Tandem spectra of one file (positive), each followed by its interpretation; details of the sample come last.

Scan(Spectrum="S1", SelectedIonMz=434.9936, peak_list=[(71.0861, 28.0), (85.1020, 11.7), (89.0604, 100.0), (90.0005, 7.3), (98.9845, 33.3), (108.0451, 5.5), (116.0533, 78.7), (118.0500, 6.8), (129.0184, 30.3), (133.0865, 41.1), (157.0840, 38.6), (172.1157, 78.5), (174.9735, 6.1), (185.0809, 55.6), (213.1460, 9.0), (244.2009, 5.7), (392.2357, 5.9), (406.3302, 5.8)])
Low-mass fragments fit 133.0865 C6H13O3+, 118.0500 C4H8NO3+, 108.0451 C6H6NO+, 89.0604 C4H9O2+, 85.1020 C6H13+, 71.0861 C5H11+. Commonly read as 133.0865 (polyethylene glycol unit), 89.0604 (polyethylene glycol unit), though other structures fit. Eluted at 40.4 min.

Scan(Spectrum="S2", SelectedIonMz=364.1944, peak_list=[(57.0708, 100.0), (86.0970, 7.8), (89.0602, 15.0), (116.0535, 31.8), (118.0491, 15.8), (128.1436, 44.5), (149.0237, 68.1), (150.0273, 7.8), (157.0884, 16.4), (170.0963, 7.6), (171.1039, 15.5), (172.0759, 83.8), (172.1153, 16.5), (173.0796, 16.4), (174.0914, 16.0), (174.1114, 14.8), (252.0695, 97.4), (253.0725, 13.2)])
Low-mass fragments fit 128.1436 C8H18N+, 89.0602 C4H9O2+, 86.0970 C5H12N+, 57.0708 C4H9+. Commonly read as 89.0602 (polyethylene glycol unit), though other structures fit. Formula candidates: C20H30NO3S+ (score 0.46, explains 60%). Eluted at 40.4 min.

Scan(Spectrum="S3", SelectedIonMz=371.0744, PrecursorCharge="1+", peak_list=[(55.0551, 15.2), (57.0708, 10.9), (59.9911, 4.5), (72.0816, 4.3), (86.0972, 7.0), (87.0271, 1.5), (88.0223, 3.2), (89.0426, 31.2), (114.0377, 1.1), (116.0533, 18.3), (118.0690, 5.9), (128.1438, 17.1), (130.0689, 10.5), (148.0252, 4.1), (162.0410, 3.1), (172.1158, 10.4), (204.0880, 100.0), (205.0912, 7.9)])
Low-mass fragments fit 128.1438 C8H18N+, 86.0972 C5H12N+, 57.0708 C4H9+, 55.0551 C4H7+. Formula candidates: C15H19N2O5S2+ (score 0.22, explains 98%). Eluted at 40.4 min.

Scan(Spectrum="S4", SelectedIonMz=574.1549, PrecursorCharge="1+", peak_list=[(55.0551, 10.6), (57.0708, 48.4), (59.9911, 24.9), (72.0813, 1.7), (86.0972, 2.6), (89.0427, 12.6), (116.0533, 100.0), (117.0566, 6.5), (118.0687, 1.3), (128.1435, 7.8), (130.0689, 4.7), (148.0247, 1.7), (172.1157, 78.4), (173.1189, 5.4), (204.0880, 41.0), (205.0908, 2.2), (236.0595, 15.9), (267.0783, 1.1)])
Low-mass fragments fit 128.1435 C8H18N+, 57.0708 C4H9+, 55.0551 C4H7+. Formula candidates: C31H28NO8S+ (score 0.15, explains 93%); C19H32N3O15S+ (score 0.09, explains 93%). Eluted at 40.4 min.

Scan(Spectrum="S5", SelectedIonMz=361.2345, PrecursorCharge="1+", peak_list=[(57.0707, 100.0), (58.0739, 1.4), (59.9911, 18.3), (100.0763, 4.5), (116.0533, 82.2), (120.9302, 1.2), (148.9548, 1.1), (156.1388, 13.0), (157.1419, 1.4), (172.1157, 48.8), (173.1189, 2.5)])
Ion formula probably C18H37N2OS2+. Eluted at 40.4 min.
Peak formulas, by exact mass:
  57.0707: C4H9+
  59.9911: CH2NS+
  100.0763: C5H10NO+
  116.0533: C5H10NS+
  156.1388: C9H18NO+
  172.1157: C9H18NS+

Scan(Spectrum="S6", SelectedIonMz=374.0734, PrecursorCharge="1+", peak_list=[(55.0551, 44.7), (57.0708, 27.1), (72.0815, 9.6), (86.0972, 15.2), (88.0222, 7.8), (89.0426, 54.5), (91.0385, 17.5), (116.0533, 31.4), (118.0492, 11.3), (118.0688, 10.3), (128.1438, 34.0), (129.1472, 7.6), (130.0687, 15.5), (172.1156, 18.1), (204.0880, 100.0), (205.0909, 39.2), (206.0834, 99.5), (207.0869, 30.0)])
Low-mass fragments fit 128.1438 C8H18N+, 86.0972 C5H12N+, 72.0815 C4H10N+, 57.0708 C4H9+, 55.0551 C4H7+. Commonly read as 86.0972 (leucine or isoleucine immonium), though other structures fit. Eluted at 40.4 min.

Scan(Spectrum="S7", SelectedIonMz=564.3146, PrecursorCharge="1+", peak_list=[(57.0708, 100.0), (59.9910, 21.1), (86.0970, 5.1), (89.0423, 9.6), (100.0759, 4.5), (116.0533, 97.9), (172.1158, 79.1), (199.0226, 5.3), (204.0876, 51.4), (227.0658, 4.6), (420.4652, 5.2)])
Low-mass fragments fit 86.0970 C5H12N+, 57.0708 C4H9+. Eluted at 40.4 min.

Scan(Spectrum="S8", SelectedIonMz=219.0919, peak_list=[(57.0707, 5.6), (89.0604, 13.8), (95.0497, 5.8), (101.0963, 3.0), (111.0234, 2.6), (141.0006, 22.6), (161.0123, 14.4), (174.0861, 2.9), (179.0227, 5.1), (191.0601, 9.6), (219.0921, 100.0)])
Neutral losses: C2H4 to 191.0601. Low-mass fragments fit 95.0497 C6H7O+, 89.0604 C4H9O2+, 57.0707 C4H9+. Commonly read as 89.0604 (polyethylene glycol unit), though other structures fit. Eluted at 40.4 min.

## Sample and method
Source given for the study: environmental samples
Method: amino acid targeted analysis
Material: fracking fluid
Project: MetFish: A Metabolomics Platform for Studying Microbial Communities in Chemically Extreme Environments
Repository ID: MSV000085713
